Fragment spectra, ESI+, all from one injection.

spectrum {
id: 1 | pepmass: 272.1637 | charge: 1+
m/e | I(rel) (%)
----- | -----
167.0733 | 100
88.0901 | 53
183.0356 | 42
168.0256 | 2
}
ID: Tentative composition C17H22NO2+. (p = 0.50). Retention 186 s.
Peak assignments: 167.0733 C12H9N+•

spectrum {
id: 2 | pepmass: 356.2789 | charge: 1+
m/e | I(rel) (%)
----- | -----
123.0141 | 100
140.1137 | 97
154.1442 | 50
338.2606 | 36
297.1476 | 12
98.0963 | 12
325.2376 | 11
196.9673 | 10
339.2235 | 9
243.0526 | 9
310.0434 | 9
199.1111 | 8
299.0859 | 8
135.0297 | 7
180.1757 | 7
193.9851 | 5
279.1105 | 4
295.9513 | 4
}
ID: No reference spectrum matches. No confident formula. Precursor loses CH5N to 325.2376. Low-mass fragments fit 135.0297 C5H3N4O+, 98.0963 C6H12N+. Retention 191 s.

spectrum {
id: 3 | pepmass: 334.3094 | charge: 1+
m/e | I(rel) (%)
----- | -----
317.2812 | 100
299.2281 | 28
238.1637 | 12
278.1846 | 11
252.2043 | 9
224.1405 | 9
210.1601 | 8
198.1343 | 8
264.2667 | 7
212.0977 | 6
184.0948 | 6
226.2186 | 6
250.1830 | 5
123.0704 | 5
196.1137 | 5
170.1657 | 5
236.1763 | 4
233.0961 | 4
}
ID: Ion formula C22H40NO+; adduct and structure open. A better scan would help confirm this. Retention 625 s.

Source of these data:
Sample origin: Homo sapiens
MS platform: LTQ Velos ETD
Method: LC-MS/MS lipidomics, positive mode
Material: blood plasma
Clinical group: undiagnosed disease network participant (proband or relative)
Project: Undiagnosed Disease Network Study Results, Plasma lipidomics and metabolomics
